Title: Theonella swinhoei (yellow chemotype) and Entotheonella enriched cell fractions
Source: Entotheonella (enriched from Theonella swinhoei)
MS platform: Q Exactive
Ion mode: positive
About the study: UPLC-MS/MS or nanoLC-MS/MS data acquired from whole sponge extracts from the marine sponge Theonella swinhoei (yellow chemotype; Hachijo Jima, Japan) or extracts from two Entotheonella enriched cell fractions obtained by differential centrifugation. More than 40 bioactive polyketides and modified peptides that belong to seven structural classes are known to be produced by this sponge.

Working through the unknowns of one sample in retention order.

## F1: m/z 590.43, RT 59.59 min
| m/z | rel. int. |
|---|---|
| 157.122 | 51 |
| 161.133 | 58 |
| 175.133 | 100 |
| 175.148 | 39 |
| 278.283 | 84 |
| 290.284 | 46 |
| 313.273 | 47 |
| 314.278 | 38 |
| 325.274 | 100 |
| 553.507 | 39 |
Low-mass fragments fit 161.133 C12H17+. Formula: undetermined. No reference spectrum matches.

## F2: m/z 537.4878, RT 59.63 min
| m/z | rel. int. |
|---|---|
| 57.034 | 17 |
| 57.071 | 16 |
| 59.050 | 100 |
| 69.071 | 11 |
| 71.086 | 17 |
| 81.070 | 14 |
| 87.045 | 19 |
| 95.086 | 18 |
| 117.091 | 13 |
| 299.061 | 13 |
Low-mass fragments fit 117.091 C6H13O2+, 95.086 C7H11+, 87.045 C4H7O2+, 81.070 C6H9+, 71.086 C5H11+, 69.071 C5H9+, 59.050 C3H7O+, 57.034 C3H5O+. Formula: undetermined. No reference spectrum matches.

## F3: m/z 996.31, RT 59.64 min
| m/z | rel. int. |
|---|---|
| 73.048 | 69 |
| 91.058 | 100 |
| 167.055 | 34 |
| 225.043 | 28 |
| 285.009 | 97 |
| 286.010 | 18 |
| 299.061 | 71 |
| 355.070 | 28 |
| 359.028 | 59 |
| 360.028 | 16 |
Reads as siloxane background ion.

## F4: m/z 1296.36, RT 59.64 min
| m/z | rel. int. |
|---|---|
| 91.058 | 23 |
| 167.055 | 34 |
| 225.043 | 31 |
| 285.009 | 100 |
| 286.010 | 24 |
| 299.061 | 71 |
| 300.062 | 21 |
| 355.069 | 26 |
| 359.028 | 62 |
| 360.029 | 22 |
Reads as siloxane background ion.

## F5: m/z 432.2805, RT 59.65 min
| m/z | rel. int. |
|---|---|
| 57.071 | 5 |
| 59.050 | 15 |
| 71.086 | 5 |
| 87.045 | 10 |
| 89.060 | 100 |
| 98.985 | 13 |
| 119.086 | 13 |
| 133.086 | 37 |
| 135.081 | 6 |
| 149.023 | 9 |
Low-mass fragments fit 135.081 C9H11O+, 119.086 C9H11+, 89.060 C4H9O2+, 87.045 C4H7O2+, 59.050 C3H7O+. Often a marker: 89.060 (polyethylene glycol unit); isomers are possible. Formula: undetermined. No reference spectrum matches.

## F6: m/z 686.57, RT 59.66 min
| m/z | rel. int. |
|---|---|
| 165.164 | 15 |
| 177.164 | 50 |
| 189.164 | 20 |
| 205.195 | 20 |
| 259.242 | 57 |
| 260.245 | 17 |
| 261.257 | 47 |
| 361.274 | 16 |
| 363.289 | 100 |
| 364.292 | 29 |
Formula: undetermined. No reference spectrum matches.

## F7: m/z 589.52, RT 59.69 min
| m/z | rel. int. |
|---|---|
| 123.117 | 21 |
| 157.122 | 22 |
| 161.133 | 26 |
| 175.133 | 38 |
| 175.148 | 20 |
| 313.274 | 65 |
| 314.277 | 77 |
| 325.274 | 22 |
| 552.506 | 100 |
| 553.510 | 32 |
Low-mass fragments fit 161.133 C12H17+, 123.117 C9H15+. Formula: undetermined. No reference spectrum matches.

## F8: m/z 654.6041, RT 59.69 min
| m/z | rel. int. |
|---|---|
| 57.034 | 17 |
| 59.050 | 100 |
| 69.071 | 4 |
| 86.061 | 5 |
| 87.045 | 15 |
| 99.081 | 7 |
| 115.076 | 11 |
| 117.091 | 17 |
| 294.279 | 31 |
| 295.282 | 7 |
Low-mass fragments fit 117.091 C6H13O2+, 115.076 C6H11O2+, 99.081 C6H11O+, 87.045 C4H7O2+, 59.050 C3H7O+. Formula: undetermined. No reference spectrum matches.

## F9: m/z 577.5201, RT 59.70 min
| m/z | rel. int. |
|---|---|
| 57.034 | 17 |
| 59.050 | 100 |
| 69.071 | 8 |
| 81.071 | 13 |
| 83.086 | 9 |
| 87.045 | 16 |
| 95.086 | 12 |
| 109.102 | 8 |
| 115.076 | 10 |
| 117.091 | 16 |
Low-mass fragments fit 117.091 C6H13O2+, 115.076 C6H11O2+, 109.102 C8H13+, 95.086 C7H11+, 87.045 C4H7O2+, 83.086 C6H11+, 81.071 C6H9+, 69.071 C5H9+. Formula: undetermined. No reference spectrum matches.

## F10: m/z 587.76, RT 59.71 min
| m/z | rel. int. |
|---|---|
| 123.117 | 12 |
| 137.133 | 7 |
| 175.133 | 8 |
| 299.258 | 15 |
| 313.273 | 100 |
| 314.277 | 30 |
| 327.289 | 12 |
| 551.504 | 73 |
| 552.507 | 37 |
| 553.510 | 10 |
Low-mass fragments fit 137.133 C10H17+, 123.117 C9H15+. Formula: undetermined. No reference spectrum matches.

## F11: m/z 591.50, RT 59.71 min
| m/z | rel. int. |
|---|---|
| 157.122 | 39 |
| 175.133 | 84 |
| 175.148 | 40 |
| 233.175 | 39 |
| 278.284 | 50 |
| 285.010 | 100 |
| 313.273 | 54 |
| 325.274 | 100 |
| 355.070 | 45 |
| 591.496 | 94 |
Formula: undetermined. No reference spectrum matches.

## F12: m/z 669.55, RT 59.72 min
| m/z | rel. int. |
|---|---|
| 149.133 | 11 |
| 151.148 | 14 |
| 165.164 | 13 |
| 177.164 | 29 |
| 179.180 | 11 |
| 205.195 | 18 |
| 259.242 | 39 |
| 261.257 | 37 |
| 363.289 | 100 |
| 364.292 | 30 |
Low-mass fragments fit 151.148 C11H19+, 149.133 C11H17+. Formula: undetermined. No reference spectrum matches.

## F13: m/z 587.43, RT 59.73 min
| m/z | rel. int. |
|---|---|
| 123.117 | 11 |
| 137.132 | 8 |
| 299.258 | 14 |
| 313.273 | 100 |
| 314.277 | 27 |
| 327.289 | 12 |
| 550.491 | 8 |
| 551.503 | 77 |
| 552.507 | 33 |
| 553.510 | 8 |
Low-mass fragments fit 137.132 C10H17+, 123.117 C9H15+. Formula: undetermined. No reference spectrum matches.

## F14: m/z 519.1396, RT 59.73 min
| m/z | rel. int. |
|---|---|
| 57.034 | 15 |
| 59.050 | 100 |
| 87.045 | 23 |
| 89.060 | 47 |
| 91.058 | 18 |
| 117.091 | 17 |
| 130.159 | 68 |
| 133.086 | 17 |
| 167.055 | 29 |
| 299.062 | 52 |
Low-mass fragments fit 130.159 C8H20N+, 117.091 C6H13O2+, 89.060 C4H9O2+, 87.045 C4H7O2+, 59.050 C3H7O+. Often a marker: 89.060 (polyethylene glycol unit); isomers are possible. Formula: undetermined. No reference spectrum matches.

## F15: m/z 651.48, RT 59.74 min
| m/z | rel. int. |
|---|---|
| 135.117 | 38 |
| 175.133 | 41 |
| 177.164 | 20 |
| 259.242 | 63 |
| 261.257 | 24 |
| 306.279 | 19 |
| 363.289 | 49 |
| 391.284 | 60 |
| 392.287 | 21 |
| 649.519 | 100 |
Low-mass fragments fit 135.117 C10H15+. Formula: undetermined. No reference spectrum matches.

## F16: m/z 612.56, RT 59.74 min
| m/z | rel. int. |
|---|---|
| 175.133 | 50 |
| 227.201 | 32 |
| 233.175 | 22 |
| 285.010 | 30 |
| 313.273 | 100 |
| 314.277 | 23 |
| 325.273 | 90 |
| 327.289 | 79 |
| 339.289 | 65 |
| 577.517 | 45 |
Formula: undetermined. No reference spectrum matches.

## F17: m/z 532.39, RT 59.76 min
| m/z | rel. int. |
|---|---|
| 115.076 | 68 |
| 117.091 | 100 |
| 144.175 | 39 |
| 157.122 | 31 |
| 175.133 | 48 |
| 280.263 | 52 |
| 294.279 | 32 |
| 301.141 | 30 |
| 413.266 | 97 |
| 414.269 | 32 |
Low-mass fragments fit 144.175 C9H22N+, 117.091 C6H13O2+, 115.076 C6H11O2+. Formula: undetermined. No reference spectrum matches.

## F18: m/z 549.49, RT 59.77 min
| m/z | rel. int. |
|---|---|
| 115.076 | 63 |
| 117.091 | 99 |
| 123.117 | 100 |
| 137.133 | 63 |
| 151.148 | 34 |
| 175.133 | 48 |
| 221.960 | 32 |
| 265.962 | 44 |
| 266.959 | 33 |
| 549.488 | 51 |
Low-mass fragments fit 151.148 C11H19+, 137.133 C10H17+, 123.117 C9H15+, 117.091 C6H13O2+, 115.076 C6H11O2+. Formula: undetermined. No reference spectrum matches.

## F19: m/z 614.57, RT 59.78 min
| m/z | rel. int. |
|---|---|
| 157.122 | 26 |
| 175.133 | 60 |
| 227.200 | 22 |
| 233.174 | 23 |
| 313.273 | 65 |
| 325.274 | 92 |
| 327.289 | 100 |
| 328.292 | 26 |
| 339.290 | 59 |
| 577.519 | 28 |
Formula: undetermined. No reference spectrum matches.

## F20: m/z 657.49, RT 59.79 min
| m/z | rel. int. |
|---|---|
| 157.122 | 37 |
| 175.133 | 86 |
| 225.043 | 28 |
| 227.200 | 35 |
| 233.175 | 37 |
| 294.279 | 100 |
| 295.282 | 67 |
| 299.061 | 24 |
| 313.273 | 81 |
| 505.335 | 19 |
Formula: undetermined. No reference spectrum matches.

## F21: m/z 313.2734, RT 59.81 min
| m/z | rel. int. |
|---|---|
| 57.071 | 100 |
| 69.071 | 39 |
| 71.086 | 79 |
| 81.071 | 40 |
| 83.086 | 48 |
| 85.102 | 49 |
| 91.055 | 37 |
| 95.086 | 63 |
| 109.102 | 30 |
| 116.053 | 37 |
Low-mass fragments fit 109.102 C8H13+, 95.086 C7H11+, 91.055 C7H7+, 85.102 C6H13+, 83.086 C6H11+, 81.071 C6H9+, 71.086 C5H11+, 69.071 C5H9+. Often a marker: 91.055 (benzyl or tropylium); isomers are possible. Formula: undetermined. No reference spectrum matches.

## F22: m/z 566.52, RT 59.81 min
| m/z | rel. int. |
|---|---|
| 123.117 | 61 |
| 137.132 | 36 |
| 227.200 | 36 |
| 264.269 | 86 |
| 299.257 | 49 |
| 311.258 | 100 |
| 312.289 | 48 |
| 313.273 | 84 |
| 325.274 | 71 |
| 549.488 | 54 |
Low-mass fragments fit 123.117 C9H15+. Formula: undetermined. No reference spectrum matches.

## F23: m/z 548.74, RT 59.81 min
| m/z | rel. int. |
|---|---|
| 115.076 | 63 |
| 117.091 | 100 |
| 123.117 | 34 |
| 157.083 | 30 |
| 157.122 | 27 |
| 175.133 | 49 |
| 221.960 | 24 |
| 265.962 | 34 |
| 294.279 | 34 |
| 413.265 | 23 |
Low-mass fragments fit 123.117 C9H15+, 117.091 C6H13O2+, 115.076 C6H11O2+. Formula: undetermined. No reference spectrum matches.

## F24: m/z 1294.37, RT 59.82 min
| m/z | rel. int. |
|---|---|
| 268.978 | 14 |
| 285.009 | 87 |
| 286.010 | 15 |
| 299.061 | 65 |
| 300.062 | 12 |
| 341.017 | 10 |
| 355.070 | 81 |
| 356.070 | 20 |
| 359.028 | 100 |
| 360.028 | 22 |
Reads as siloxane background ion.

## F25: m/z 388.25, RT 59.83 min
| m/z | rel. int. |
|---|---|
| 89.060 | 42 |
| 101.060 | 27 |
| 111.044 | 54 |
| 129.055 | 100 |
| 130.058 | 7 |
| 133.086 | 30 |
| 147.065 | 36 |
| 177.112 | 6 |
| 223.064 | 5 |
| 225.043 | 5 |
Low-mass fragments fit 111.044 C6H7O2+, 101.060 C5H9O2+, 89.060 C4H9O2+. Often a marker: 89.060 (polyethylene glycol unit); isomers are possible. Formula: undetermined. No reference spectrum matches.

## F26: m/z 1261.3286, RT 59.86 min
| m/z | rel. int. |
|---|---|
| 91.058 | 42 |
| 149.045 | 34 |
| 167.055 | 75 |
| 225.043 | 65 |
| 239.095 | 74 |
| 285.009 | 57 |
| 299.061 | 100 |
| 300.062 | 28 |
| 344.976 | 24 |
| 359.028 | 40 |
Reads as siloxane background ion.

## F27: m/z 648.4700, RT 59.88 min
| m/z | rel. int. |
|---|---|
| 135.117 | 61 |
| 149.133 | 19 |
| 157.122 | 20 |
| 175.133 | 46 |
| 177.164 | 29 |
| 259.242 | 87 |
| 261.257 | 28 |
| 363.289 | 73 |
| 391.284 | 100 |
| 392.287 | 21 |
Low-mass fragments fit 135.117 C10H15+. Formula: undetermined. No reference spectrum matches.

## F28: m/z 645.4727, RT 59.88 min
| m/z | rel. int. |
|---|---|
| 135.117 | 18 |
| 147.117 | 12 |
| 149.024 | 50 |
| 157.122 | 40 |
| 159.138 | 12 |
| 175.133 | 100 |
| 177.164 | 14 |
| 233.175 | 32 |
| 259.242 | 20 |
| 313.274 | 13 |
Low-mass fragments fit 159.138 C9H19O2+, 147.117 C11H15+, 135.117 C10H15+. Formula: undetermined. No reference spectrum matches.

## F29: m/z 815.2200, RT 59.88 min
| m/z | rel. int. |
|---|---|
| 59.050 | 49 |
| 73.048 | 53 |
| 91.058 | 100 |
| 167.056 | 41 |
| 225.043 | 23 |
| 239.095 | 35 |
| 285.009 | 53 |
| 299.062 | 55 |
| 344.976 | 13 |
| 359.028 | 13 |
Low-mass fragments fit 59.050 C3H7O+. Formula: undetermined. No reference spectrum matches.

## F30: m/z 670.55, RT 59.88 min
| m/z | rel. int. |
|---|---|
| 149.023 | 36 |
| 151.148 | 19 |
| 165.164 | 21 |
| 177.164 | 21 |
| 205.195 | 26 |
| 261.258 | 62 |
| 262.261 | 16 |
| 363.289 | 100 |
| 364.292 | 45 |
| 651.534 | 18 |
Low-mass fragments fit 165.164 C12H21+, 151.148 C11H19+. Formula: undetermined. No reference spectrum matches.

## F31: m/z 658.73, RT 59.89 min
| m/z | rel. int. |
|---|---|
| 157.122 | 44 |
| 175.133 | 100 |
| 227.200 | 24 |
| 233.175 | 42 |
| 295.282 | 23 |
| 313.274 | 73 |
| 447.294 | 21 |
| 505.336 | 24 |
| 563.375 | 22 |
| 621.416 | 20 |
Formula: undetermined. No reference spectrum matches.

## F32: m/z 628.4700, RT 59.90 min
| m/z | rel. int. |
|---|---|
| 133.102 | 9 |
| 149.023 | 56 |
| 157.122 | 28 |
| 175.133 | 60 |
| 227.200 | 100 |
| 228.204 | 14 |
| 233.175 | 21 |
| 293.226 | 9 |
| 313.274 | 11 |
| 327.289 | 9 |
Formula: undetermined. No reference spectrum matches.

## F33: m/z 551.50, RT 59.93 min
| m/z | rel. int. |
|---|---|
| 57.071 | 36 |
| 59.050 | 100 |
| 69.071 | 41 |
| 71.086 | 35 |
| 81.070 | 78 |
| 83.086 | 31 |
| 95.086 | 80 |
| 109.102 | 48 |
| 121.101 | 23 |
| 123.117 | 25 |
Low-mass fragments fit 123.117 C9H15+, 121.101 C9H13+, 109.102 C8H13+, 95.086 C7H11+, 83.086 C6H11+, 81.070 C6H9+, 71.086 C5H11+, 69.071 C5H9+, 59.050 C3H7O+. Formula: undetermined. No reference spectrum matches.

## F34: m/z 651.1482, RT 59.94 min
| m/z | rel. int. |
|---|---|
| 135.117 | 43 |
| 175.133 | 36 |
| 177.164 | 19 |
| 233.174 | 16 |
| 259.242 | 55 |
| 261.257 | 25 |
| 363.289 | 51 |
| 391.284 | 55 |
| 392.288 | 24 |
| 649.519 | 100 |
Low-mass fragments fit 135.117 C10H15+. Formula: undetermined. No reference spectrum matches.
